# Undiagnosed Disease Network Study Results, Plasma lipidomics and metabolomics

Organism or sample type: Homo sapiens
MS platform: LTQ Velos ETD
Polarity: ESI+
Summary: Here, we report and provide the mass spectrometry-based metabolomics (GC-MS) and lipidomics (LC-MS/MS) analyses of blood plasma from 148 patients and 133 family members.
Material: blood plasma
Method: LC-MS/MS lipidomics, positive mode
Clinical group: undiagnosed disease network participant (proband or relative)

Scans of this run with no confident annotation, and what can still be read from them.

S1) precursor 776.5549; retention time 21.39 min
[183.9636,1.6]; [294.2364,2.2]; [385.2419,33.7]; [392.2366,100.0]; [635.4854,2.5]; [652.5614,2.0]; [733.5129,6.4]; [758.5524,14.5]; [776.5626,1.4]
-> Ion formula C45H79NO7P+; adduct and structure open. Class: Glycerophospholipids. A better scan would help confirm this.
Peak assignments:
m/z 392.2366 C29H30N+
m/z 733.5129 C43H74O7P+ (C2H5N lost)
m/z 776.5626 C45H79NO7P+ (precursor)

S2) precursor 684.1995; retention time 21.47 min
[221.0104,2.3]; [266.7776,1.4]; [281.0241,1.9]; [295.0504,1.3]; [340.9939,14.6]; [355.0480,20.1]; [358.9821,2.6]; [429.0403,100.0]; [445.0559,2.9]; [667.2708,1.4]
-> Reads as siloxane background ion. A better scan would help confirm this.

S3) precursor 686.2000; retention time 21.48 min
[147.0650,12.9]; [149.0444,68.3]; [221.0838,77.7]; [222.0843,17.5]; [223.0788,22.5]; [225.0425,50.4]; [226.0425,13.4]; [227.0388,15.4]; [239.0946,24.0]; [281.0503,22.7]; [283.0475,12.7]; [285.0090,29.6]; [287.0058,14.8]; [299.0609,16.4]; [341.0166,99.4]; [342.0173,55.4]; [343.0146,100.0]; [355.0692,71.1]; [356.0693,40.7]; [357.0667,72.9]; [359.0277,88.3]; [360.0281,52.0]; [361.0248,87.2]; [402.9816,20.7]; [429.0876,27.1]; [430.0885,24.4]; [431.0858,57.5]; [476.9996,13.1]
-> Low-mass fragments fit 149.0444 C5H9O5+, 147.0650 C6H11O4+.

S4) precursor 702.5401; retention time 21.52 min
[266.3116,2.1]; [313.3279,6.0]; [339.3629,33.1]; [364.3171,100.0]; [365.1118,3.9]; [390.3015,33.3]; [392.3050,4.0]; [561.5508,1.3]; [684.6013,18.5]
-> Best ion formula, uncertain: C39H77NO7P+. A better scan would help confirm this. Much of the strong signal is not assigned to this ion.

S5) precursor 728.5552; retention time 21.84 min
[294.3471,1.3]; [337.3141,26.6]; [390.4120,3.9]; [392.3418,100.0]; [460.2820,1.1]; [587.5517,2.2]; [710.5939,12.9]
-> Best ion formula, uncertain: C41H79NO7P+. Class: Glycerophospholipids.

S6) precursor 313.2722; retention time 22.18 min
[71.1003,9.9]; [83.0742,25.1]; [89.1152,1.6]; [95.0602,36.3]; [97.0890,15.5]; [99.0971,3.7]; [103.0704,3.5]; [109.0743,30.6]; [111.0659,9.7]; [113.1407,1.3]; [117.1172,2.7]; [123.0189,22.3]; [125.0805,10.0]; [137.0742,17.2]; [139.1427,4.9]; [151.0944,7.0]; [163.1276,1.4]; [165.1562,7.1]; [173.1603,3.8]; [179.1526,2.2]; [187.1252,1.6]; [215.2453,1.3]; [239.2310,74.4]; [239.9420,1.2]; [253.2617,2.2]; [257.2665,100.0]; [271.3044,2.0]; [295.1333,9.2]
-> Ion formula C19H37O3+; adduct and structure open. A better scan would help confirm this. Much of the strong signal is not assigned to this ion.

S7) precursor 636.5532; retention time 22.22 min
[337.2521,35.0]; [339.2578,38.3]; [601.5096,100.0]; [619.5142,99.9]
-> Ion formula C39H74NO5+; adduct and structure open. A better scan would help confirm this.

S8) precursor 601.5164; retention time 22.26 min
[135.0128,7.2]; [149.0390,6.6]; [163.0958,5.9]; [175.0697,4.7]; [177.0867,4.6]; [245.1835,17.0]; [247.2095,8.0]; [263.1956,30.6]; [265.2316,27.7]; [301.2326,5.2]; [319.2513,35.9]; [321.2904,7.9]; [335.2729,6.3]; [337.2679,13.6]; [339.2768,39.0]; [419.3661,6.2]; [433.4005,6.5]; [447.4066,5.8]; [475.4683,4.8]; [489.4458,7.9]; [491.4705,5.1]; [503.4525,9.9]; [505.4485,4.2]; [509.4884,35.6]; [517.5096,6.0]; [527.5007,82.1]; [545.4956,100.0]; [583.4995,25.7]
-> Best ion formula, uncertain: C39H69O4+. A better scan would help confirm this.

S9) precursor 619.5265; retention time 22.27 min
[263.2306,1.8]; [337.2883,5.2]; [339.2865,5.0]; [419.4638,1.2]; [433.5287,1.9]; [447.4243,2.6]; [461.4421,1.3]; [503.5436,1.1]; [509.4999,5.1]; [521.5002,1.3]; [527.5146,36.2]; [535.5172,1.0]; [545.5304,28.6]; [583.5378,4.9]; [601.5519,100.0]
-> Best ion formula, uncertain: C39H71O5+. This ion alone may not settle the call. Much of the strong signal is not assigned to this ion.

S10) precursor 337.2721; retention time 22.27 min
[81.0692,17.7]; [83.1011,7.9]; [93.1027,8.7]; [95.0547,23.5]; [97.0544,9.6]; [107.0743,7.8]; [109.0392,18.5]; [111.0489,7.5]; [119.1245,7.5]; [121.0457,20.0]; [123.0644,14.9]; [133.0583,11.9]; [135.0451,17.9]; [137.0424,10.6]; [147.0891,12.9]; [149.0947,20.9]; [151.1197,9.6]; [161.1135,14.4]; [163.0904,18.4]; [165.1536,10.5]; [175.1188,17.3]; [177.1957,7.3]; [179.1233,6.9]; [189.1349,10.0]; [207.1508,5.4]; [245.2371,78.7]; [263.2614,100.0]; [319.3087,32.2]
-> Best ion formula, uncertain: C21H37O3+. Much of the strong signal is not assigned to this ion.

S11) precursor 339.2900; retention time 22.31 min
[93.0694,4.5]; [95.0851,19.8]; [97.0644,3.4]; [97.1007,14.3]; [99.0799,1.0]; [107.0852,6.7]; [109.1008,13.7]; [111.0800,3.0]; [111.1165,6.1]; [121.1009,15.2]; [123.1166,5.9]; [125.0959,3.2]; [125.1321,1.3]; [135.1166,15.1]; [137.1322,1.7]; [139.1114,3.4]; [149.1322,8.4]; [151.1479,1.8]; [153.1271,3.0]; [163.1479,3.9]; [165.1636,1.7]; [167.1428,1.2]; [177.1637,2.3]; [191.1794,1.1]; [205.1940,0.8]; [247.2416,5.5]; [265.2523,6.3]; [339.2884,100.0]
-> Low-mass fragments fit 167.1428 C11H19O+, 165.1636 C12H21+, 163.1479 C12H19+, 153.1271 C10H17O+, 151.1479 C11H19+, 149.1322 C11H17+, 139.1114 C9H15O+, 137.1322 C10H17+, 135.1166 C10H15+, 125.1321 C9H17+, 125.0959 C8H13O+, 123.1166 C9H15+, 121.1009 C9H13+, 111.1165 C8H15+, 111.0800 C7H11O+, 109.1008 C8H13+, 107.0852 C8H11+, 99.0799 C6H11O+, 97.1007 C7H13+, 97.0644 C6H9O+, 95.0851 C7H11+, 93.0694 C7H9+.

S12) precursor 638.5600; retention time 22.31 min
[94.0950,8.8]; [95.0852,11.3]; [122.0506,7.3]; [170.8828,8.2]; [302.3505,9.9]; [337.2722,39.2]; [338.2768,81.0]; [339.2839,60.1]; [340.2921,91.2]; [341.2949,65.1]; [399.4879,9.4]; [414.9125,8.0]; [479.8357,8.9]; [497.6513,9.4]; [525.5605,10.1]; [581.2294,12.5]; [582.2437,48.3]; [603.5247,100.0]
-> Best ion formula, uncertain: C39H74NO5+. What was isolated is the M+2 isotope of that ion.

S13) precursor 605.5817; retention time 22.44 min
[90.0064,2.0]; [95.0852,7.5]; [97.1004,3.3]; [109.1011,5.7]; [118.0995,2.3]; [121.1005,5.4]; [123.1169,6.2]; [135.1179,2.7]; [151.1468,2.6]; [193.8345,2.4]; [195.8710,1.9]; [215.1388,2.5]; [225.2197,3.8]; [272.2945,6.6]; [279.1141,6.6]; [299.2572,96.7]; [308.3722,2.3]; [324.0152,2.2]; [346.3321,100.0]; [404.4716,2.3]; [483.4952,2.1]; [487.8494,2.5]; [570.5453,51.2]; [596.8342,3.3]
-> Losses from the precursor: H2O + NH3 to 570.5453. Low-mass fragments fit 123.1169 C9H15+, 121.1005 C9H13+, 109.1011 C8H13+, 95.0852 C7H11+.

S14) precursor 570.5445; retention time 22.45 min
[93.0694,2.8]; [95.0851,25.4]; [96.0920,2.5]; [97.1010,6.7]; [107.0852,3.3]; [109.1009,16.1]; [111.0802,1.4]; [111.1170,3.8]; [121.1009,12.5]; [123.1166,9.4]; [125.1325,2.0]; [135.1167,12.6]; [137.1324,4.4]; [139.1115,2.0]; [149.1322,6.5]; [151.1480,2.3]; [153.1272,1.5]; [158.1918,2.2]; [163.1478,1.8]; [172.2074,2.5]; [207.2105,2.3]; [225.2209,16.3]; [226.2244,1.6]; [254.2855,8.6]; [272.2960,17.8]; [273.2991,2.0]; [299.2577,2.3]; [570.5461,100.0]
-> Low-mass fragments fit 163.1478 C12H19+, 153.1272 C10H17O+, 151.1480 C11H19+, 149.1322 C11H17+, 139.1115 C9H15O+, 137.1324 C10H17+, 135.1167 C10H15+, 125.1325 C9H17+, 123.1166 C9H15+, 121.1009 C9H13+, 111.1170 C8H15+, 111.0802 C7H11O+, 109.1009 C8H13+, 107.0852 C8H11+, 97.1010 C7H13+, 95.0851 C7H11+, 93.0694 C7H9+.

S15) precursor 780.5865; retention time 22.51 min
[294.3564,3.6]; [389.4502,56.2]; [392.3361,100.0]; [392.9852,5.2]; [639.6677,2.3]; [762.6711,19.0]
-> Best ion formula, uncertain: C45H83NO7P+.

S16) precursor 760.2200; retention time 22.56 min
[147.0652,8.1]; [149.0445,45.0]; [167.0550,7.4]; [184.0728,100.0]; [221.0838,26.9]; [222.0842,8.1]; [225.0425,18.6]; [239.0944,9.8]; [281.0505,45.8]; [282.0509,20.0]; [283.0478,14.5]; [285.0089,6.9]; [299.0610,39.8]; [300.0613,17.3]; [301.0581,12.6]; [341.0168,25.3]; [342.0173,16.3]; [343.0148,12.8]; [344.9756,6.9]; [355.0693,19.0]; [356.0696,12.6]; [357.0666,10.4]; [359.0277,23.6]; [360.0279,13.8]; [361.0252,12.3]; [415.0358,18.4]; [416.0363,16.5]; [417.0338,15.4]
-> Low-mass fragments fit 149.0445 C5H9O5+, 147.0652 C6H11O4+.

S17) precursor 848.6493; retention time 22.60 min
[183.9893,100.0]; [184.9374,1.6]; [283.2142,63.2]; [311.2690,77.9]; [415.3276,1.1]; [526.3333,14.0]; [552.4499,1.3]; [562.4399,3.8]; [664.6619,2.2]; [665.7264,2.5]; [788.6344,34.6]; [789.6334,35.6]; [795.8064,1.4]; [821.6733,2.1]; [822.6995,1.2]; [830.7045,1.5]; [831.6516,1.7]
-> Best ion formula, uncertain: C50H91NO7P+. A better scan would help confirm this.

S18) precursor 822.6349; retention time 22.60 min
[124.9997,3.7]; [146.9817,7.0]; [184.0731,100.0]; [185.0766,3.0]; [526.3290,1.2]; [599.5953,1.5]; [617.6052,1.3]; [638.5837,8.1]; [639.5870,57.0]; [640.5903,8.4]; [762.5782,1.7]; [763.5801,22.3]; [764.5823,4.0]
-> Tentatively the lipid PC O-40:5 (C48H88NO7P, [M+H]+).
Peak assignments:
m/z 184.0731 C5H15NO4P+
m/z 638.5837 C43H76NO2+ (C5H13O5P lost)

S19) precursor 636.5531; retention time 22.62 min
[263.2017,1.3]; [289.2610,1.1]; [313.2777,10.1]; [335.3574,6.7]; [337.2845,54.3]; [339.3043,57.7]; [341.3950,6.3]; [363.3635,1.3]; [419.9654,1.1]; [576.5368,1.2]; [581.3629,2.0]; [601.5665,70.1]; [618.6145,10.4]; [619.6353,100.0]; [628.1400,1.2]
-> Best ion formula, uncertain: C39H74NO5+. Much of the strong signal is not assigned to this ion.
